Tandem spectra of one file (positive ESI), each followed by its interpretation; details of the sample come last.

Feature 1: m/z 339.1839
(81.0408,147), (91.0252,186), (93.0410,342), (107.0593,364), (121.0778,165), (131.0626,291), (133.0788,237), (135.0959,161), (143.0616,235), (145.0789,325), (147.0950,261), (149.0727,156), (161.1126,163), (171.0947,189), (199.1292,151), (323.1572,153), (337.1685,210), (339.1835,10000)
Formula: undetermined. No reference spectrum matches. Retention time: 327 s.

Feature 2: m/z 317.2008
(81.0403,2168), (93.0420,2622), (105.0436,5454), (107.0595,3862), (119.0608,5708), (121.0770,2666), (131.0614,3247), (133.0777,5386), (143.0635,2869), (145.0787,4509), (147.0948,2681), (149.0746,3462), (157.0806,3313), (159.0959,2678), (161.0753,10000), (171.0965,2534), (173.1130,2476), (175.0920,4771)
By mass alone: 119.0608 C7H7N2+. Formula: undetermined. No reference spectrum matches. Retention time: 328 s.

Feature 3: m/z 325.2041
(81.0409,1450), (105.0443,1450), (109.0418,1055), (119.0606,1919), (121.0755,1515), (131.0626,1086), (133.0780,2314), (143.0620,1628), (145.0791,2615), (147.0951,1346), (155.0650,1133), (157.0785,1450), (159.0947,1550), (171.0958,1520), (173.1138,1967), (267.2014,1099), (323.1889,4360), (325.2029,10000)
By mass alone: 119.0606 C7H7N2+, 105.0443 C6H5N2+. Formula: undetermined. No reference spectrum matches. Retention time: 329 s.

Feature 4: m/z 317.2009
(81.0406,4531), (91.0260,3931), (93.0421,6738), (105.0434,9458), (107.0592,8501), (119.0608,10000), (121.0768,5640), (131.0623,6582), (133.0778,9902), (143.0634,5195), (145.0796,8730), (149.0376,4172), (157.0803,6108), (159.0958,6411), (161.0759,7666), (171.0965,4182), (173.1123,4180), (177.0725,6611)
By mass alone: 119.0608 C7H7N2+. Formula: undetermined. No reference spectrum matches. Retention time: 330 s.

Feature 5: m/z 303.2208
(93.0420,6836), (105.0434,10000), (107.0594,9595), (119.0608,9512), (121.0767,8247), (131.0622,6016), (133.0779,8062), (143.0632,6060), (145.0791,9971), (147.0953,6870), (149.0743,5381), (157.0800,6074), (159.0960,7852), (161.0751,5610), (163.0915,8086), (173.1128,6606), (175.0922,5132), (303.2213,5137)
Formula: undetermined. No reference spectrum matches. Retention time: 330 s.

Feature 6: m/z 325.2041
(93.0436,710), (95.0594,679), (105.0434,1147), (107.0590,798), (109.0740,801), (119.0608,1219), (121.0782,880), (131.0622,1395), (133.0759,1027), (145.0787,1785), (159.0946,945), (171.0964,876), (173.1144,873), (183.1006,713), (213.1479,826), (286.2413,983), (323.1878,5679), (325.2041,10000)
By mass alone: 119.0608 C7H7N2+. Formula: undetermined. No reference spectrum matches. Retention time: 330 s.

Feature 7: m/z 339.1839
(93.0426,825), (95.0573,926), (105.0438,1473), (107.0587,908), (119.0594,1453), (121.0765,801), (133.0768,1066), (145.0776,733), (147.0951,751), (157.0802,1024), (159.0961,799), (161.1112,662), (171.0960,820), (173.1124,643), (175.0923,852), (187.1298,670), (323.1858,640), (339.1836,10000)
Formula: undetermined. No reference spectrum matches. Retention time: 332 s.

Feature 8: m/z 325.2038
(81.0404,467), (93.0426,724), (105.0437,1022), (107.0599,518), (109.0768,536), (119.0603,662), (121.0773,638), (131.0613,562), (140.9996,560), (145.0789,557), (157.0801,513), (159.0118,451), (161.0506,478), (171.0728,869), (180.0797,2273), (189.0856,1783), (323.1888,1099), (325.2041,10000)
By mass alone: 119.0603 C7H7N2+, 107.0599 C6H7N2+. Formula: undetermined. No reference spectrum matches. Retention time: 338 s.

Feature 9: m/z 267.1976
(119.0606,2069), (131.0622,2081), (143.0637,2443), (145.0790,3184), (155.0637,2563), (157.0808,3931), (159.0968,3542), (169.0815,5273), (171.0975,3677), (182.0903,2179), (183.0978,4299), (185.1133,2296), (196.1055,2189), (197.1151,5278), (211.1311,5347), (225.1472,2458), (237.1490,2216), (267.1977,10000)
Formula: undetermined. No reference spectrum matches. Retention time: 339 s.

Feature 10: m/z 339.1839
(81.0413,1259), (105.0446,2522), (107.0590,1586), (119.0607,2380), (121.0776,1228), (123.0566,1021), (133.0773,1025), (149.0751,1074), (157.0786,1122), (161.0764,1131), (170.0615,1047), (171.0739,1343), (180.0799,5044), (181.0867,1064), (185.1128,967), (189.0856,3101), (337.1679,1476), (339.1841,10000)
By mass alone: 119.0607 C7H7N2+, 105.0446 C6H5N2+. Formula: undetermined. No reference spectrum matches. Retention time: 340 s.

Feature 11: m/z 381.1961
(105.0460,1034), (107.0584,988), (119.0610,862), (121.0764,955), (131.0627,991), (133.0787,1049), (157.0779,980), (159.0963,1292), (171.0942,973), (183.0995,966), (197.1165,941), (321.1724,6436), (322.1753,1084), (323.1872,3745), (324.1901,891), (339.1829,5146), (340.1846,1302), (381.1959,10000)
Formula: undetermined. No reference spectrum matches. Retention time: 343 s.

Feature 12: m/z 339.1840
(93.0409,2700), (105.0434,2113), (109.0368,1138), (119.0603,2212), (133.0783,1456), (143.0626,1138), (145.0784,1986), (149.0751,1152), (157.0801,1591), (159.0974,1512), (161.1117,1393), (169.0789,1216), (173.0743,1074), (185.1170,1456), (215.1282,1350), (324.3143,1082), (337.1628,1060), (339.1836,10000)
By mass alone: 119.0603 C7H7N2+. Formula: undetermined. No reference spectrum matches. Retention time: 343 s.

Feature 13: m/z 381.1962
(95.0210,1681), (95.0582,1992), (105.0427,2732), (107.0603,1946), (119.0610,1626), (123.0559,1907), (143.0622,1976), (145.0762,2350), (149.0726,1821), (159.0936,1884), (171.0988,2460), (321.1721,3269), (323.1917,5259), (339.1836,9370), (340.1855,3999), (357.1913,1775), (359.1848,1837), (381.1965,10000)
By mass alone: 123.0559 C6H7N2O+, 107.0603 C6H7N2+. Formula: undetermined. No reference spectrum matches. Retention time: 344 s.

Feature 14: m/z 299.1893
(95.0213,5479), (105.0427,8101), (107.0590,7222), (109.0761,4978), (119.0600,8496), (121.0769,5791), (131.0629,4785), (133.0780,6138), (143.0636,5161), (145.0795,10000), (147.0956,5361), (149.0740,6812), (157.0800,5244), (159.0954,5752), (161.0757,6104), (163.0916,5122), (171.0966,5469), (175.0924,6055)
By mass alone: 109.0761 C6H9N2+. Formula: undetermined. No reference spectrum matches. Retention time: 345 s.

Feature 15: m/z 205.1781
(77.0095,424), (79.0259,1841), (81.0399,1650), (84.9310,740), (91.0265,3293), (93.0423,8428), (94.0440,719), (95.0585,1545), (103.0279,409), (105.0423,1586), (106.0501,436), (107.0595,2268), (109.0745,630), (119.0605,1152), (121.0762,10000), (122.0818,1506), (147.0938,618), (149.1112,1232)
Formula: undetermined. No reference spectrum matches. Retention time: 346 s.

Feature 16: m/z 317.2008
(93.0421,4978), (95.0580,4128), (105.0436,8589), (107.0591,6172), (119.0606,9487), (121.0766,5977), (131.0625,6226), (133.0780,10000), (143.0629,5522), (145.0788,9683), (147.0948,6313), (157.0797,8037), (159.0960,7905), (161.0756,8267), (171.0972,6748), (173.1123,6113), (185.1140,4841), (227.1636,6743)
By mass alone: 119.0606 C7H7N2+. Formula: undetermined. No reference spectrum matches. Retention time: 347 s.

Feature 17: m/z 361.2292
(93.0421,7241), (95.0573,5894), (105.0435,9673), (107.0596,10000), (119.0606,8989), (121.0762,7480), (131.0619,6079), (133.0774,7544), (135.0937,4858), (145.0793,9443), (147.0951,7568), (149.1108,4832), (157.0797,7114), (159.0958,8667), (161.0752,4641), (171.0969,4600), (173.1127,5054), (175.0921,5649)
By mass alone: 119.0606 C7H7N2+. Formula: undetermined. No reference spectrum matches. Retention time: 348 s.

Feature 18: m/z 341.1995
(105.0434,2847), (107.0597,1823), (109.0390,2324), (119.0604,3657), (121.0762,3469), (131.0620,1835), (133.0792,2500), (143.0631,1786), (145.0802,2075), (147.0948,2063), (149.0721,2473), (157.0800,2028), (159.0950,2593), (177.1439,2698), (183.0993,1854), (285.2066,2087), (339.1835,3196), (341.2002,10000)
By mass alone: 119.0604 C7H7N2+. Formula: undetermined. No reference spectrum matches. Retention time: 349 s.

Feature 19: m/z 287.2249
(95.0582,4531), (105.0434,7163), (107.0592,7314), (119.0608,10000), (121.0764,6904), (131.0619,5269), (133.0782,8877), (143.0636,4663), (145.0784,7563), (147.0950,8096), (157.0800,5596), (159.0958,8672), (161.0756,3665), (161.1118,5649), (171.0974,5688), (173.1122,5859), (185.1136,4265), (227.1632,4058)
By mass alone: 119.0608 C7H7N2+. Formula: undetermined. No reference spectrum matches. Retention time: 350 s.

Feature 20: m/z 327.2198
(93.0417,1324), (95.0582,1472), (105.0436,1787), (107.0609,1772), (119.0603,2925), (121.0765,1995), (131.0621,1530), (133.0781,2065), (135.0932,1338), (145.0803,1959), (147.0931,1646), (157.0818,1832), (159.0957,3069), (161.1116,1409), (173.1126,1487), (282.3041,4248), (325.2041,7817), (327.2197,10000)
By mass alone: 119.0603 C7H7N2+, 107.0609 C6H7N2+. Formula: undetermined. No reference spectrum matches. Retention time: 350 s.

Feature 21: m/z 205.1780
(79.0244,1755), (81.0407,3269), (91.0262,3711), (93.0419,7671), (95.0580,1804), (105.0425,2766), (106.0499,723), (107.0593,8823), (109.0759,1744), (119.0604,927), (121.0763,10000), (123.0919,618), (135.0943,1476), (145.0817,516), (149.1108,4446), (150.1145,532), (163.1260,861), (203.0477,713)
Formula: undetermined. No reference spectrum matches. Retention time: 354 s.

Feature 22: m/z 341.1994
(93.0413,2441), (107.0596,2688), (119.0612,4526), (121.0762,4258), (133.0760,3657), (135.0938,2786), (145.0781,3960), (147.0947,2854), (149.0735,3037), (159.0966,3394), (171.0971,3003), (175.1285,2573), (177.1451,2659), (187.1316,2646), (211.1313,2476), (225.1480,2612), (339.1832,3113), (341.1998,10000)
Formula: undetermined. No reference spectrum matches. Retention time: 354 s.

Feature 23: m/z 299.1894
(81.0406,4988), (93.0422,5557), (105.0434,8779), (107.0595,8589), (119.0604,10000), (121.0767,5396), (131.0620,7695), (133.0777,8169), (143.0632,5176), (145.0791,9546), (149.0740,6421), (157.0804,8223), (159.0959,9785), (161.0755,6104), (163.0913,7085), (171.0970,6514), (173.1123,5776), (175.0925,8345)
Formula: undetermined. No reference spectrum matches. Retention time: 354 s.

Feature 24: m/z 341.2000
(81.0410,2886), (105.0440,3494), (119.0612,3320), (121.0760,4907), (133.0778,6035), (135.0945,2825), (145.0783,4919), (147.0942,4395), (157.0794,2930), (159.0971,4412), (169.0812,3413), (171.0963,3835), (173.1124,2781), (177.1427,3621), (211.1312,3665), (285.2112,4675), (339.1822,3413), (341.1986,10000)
Formula: undetermined. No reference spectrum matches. Retention time: 355 s.

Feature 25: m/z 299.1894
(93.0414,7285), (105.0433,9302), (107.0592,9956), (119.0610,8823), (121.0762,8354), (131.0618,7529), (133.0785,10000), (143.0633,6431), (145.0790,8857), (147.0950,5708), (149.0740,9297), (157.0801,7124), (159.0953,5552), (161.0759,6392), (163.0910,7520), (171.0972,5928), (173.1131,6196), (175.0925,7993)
Formula: undetermined. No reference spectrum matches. Retention time: 357 s.

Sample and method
Organism or sample type: Sarcophyton glaucum
Mass spectrometer: maXis
This injection: material: soft coral crude extract; latitude and longitude as deposited: 7.21 N, 134.38 E; method: C18 reverse phase, ESI positive, maXis; extract: dichloromethane-methanol (1:1); setting: Neco Channel; strain: S. glaucum clade D
Data set: Sarcophyton coral samples from Palau
